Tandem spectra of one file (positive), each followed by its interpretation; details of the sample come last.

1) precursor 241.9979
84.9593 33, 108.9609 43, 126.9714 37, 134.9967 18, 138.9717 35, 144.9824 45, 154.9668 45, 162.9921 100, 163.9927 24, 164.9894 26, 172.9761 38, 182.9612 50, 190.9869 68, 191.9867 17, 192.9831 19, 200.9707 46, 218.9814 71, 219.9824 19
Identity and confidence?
Likely inorganic or metal-containing ion. RT 0.2 min.

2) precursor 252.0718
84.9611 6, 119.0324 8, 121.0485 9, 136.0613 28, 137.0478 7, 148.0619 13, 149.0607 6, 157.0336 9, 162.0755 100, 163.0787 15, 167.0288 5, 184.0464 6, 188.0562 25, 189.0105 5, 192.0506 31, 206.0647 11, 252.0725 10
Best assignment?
Ion formula C9H10N5O4+; adduct and structure open. RT 0.4 min.

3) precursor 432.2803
89.0601 92 [C4H9O2+ (piece *CCOCCO)], 133.0854 100 [C6H13O3+ (piece *CCOCCOCCO)], 134.0882 18, 177.1113 50 [C8H17O4+ (piece *CCOCCOCCOCCO)], 221.1371 15 [C10H21O5+ (piece *CCOCCOCCOCCOCCO)], 415.2514 21 [C18H39O10+]
What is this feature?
[M+NH4]+ of C18H38O10, probably Nonaethylene glycol, OCCOCCOCCOCCOCCOCCOCCOCCOCCO. RT 3.0 min.
Chance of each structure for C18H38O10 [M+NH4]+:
Nonaethylene glycol, OCCOCCOCCOCCOCCOCCOCCOCCOCCO (87%)
something else (13%)

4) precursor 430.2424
99.0447 10 [C5H7O2+], 115.0390 16 [C5H7O3+ (piece *C(=O)CCC(=O)OC)], 123.1160 21 [C9H15+], 124.1191 4, 126.0553 4 [C6H8NO2+], 159.0638 42, 160.0658 8, 216.1217 100 [C10H18NO4+], 217.1249 11, 218.1328 4, 242.1402 5 [C12H20NO4+], 430.2446 11 [C21H36NO8+ precursor]
What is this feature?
[M+H]+ of C21H35NO8, probably COC(=O)CCC(=O)OCCN1C(C)(C)CC(OC(=O)CCC(=O)OC)CC1(C)C. Class: Carboxylic acids and derivatives. RT 3.5 min.
Chance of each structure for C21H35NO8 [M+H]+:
COC(=O)CCC(=O)OCCN1C(C)(C)CC(OC(=O)CCC(=O)OC)CC1(C)C (78%)
something else (22%)

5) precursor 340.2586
100.0752 8 [C5H10NO+], 100.1112 99 [C6H14N+], 101.1144 10, 110.0584 8, 111.0427 14, 128.0699 9 [C6H10NO2+], 141.1139 32, 172.1558 7, 182.1529 100 [C11H20NO+], 183.1551 15, 199.1783 21, 209.1639 39 [C12H21N2O+], 210.1477 52 [C12H20NO2+], 213.1768 24, 226.1893 11, 227.1745 38 [C12H23N2O2+], 309.2175 8 [C17H29N2O3+], 326.2791 20
Identity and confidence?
Best ion formula, uncertain: C18H34N3O3+. RT 3.8 min.
Chance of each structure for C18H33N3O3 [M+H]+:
O=C1CCCCCNC(=O)CCCCC(=O)NCCCCCCN1 (in silico) (23%)
something else (77%)

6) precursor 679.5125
100.1116 2 [C6H14N+], 209.1640 7, 210.1482 11 [C12H20NO2+], 227.1747 2 [C12H23N2O2+], 228.1606 3 [C12H22NO3+], 309.2560 2, 326.2814 4 [C18H36N3O2+], 336.2266 4, 337.2073 2 [C13H29N4O6+], 435.3362 5 [C24H43N4O3+], 436.3276 3 [C23H42N5O3+], 452.3592 3 [C24H46N5O3+], 453.3498 2, 552.4470 4 [C30H58N5O4+], 562.4026 2, 661.5024 17 [C36H65N6O5+], 662.5071 8, 679.5131 100 [C36H67N6O6+ precursor]
Which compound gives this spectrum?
Tentatively O=C1CCCCC(=O)NCCCCCCNC(=O)CCCCC(=O)NCCCCCCNC(=O)CCCCC(=O)NCCCCCCN1 (C36H66N6O6, [M+H]+). RT 3.8 min.
Chance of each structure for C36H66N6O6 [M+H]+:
O=C1CCCCC(=O)NCCCCCCNC(=O)CCCCC(=O)NCCCCCCNC(=O)CCCCC(=O)NCCCCCCN1 (59%)
something else (41%)

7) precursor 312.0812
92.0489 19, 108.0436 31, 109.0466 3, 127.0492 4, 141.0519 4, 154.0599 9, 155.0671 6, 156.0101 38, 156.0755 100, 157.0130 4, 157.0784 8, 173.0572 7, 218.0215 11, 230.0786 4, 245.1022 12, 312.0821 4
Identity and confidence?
Best ion formula, uncertain: C12H15N4O4S+. The selected precursor is its M+1 isotope peak. RT 3.9 min.

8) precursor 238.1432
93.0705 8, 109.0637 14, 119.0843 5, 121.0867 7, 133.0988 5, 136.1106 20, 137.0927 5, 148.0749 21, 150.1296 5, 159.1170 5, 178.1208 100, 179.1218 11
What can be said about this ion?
Neutral losses: C2H4O2 to 178.1208. Fragments with one fitting formula: 93.0705 C7H9+. Formula: undetermined. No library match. RT 4.9 min.

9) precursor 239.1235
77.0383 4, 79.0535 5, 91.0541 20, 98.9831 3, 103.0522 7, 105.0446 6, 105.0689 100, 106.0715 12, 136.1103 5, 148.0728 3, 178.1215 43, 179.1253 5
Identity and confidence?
Ranked ion formulas (unconfirmed): C12H19N2OS+, score 0.10. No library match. RT 5.0 min.

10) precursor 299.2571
81.0701 51 [C6H9+], 83.0848 49 [C6H11+], 91.0532 31 [C7H7+], 93.0698 31 [C7H9+], 95.0847 100 [C7H11+], 97.1011 56 [C7H13+], 105.0682 51, 107.0849 47 [C8H11+], 109.0992 64, 119.0843 33, 121.1003 46 [C9H13+], 123.1150 28, 133.1004 56 [C10H13+], 135.1164 33 [C10H15+], 147.1150 41, 149.1325 26 [C11H17+], 161.1315 44 [C12H17+], 245.2243 26
What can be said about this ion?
Tentatively the lipid FA 16:1;O ethyl ester (C18H34O3, [M+H]+). RT 5.6 min.

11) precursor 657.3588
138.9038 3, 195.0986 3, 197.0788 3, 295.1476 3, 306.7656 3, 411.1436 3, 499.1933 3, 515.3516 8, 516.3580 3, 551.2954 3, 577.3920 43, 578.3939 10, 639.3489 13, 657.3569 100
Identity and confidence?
Neutral losses: H2O to 639.3489, HPO3 to 577.3920. Formula: undetermined. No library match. RT 5.9 min.

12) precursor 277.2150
79.0541 50 [C6H7+], 81.0687 38 [C6H9+], 91.0543 47 [C7H7+], 93.0693 84 [C7H9+], 95.0848 56 [C7H11+], 105.0691 51 [C8H9+], 107.0848 79 [C8H11+], 119.0832 58, 121.1005 96 [C9H13+], 131.0841 27, 133.0999 58, 135.1156 100, 145.0991 23, 147.1152 52, 149.1309 48, 161.1311 56, 163.1470 45, 277.2153 55 [C18H29O2+ precursor]
Best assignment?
Ion formula C18H29O2+; adduct and structure open. RT 6.2 min.

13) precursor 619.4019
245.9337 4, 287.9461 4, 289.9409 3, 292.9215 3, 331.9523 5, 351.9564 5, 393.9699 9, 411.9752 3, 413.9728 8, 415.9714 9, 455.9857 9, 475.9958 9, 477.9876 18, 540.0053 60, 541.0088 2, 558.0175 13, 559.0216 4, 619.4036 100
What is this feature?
Best ion formula, uncertain: C30H60NaO11+. RT 6.9 min.

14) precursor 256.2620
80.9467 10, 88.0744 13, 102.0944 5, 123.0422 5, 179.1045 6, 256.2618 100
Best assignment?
Best ion formula, uncertain: C16H34NO+. RT 7.8 min.

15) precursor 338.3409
81.0694 38 [C6H9+], 83.0849 97 [C6H11+], 93.0694 39 [C7H9+], 95.0847 69 [C7H11+], 97.1004 90 [C7H13+], 100.0748 67 [C5H10NO+], 107.0843 68 [C8H11+], 109.1001 46 [C8H13+], 111.1155 43, 114.0899 50, 121.1001 55 [C9H13+], 125.0955 39 [C8H13O+], 128.1054 41, 135.1155 100, 139.1097 42, 149.1314 67 [C11H17+], 303.3025 44 [C22H39+], 338.3403 60 [C22H44NO+ precursor]
What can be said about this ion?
Ion formula C22H44NO+; adduct and structure open. Class: Fatty Acyls. RT 9.7 min.

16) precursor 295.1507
90.9767 10, 103.0128 6, 123.0403 16, 137.0946 6 [C7H14NaO+], 177.0890 9 [C9H14NaO2+], 179.0669 82 [C8H12NaO3+], 180.0698 8, 195.0984 26 [C9H16NaO3+], 209.0752 6, 221.1116 6, 235.0936 43 [C11H16NaO4+], 235.1294 9 [C12H20NaO3+], 236.0955 9, 237.1080 100, 239.1159 6, 293.1376 25, 295.1481 19
Which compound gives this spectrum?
Best ion formula, uncertain: C14H24NaO5+. RT 9.9 min.
Chance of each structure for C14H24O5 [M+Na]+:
1,2-bis[(4S)-2,2-dimethyl-1,3-dioxolan-4-yl]but-3-en-2-ol, C=CC(O)(CC1COC(C)(C)O1)C1COC(C)(C)O1 (16%)
something else (84%)

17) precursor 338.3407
81.0701 40 [C6H9+], 83.0852 100 [C6H11+], 93.0696 42 [C7H9+], 95.0844 83 [C7H11+], 97.0637 39 [C6H9O+], 97.1005 85 [C7H13+], 100.0755 78 [C5H10NO+], 107.0851 41 [C8H11+], 109.1004 36 [C8H13+], 114.0892 43, 121.1004 96 [C9H13+], 125.0946 39, 135.1154 99, 149.1305 92, 163.1470 37 [C12H19+], 303.3015 56, 321.3126 36, 338.3416 92 [C22H44NO+ precursor]
Which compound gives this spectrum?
Best ion formula, uncertain: C22H44NO+. RT 10.3 min.

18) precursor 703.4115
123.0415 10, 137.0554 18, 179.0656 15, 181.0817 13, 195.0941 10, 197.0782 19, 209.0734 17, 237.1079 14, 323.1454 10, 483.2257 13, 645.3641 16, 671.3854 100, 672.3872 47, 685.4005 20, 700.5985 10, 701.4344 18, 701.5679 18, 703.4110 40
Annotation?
Neutral losses: H2O to 685.4005, CH4O to 671.3854. Formula: undetermined. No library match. RT 10.4 min.

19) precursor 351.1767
80.9465 9, 90.9743 9, 123.0392 25, 179.0657 16, 193.0806 13, 209.0762 10, 223.0925 12 [C10H16NaO4+], 233.1136 10 [C12H18NaO3+], 235.0936 45 [C11H16NaO4+], 235.1265 10, 237.1079 15, 291.1170 11, 291.1526 13, 293.1346 100 [C14H22NaO5+], 294.1385 12, 295.1127 9, 349.1962 24, 351.1771 50 [C17H28NaO6+ precursor]
Best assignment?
Likely formula C17H28O6 ([M+Na]+, ion C17H28NaO6+). This scan alone may not settle the call. RT 10.6 min.

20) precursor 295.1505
90.9751 10, 123.0410 30 [C5H8NaO2+], 137.0564 7 [C6H10NaO2+], 159.1138 5, 179.0670 66 [C8H12NaO3+], 179.1039 6 [C9H16NaO2+], 180.0688 9, 195.0958 22, 207.0668 5, 221.1119 7, 223.0991 7, 235.0929 47 [C11H16NaO4+], 235.1260 14, 237.1086 100 [C11H18NaO4+], 238.1091 12, 293.1335 19, 293.1725 9, 295.1524 19 [C14H24NaO5+ precursor]
Best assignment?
Best ion formula, uncertain: C14H24NaO5+. RT 10.9 min.
Chance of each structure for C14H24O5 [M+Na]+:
1,2-bis[(4S)-2,2-dimethyl-1,3-dioxolan-4-yl]but-3-en-2-ol, C=CC(O)(CC1COC(C)(C)O1)C1COC(C)(C)O1 (16%)
something else (84%)

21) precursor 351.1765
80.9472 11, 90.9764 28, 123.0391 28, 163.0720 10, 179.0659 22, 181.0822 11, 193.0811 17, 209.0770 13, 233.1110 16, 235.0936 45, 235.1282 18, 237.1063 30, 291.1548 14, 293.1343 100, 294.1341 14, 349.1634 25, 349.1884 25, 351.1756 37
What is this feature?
Best ion formula, uncertain: C17H28NaO6+. This scan alone may not settle the call. RT 11.2 min.

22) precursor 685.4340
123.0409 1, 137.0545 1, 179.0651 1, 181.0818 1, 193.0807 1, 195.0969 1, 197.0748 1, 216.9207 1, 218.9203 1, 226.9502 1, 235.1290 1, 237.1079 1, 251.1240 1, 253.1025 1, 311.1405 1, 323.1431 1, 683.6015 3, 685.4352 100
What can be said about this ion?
Ion formula C42H63NaO4P+; adduct and structure open. Another ion of the same compound would help confirm this. RT 11.2 min.

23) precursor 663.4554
123.0392 10, 181.0844 6, 197.0762 8, 216.9208 10, 237.1109 7, 249.1080 5, 295.1532 8, 383.1381 12 [C22H24O4P+], 439.2037 33 [C26H32O4P+], 440.2065 11, 495.2659 100 [C30H40O4P+], 496.2691 43, 551.3270 70 [C34H48O4P+], 552.3301 32, 607.3884 41 [C38H56O4P+], 608.3952 16, 609.3988 6, 663.4553 17 [C42H64O4P+ precursor]
Annotation?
[M+H]+ of C42H63O4P, probably Tris(2,4-di-tert-butylphenyl)phosphate, CC(C)(C)c1ccc(OP(=O)(Oc2ccc(C(C)(C)C)cc2C(C)(C)C)Oc2ccc(C(C)(C)C)cc2C(C)(C)C)c(C(C)(C)C)c1. RT 11.3 min.
Chance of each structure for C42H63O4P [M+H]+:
Tris(2,4-di-tert-butylphenyl)phosphate, CC(C)(C)c1ccc(OP(=O)(Oc2ccc(C(C)(C)C)cc2C(C)(C)C)Oc2ccc(C(C)(C)C)cc2C(C)(C)C)c(C(C)(C)C)c1 (81%)
something else (19%)

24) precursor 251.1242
123.0423 5 [C5H8NaO2+], 193.0829 100 [C9H14NaO3+], 194.0843 7, 195.0973 8, 249.0745 6, 249.1062 10, 251.1232 28 [C12H20NaO4+ precursor]
What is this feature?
Likely formula C12H20O4 ([M+Na]+, ion C12H20NaO4+). RT 11.5 min.

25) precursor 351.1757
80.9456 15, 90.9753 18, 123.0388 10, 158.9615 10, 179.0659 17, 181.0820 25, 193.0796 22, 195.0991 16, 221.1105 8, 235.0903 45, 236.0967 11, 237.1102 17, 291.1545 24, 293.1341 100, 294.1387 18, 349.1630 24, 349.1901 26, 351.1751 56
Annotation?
Best ion formula, uncertain: C17H28NaO6+. This scan alone may not settle the call. RT 11.7 min.

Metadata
Source given for the study: fish gut microbiome
Mass spectrometer: maXis
Study design: Gut microbiome cultures from fish were grown with seaweed and sampled at different times. The design compares early and late time points within experiments E3, E5 and E6, with extraction and resuspension blanks and a standard mix.
Material: gut microbiome culture with seaweed
Method: maXis LC-MS/MS
Dataset: Seaweed Digestion Cultures
Keywords: fish, seaweed, metabolomics
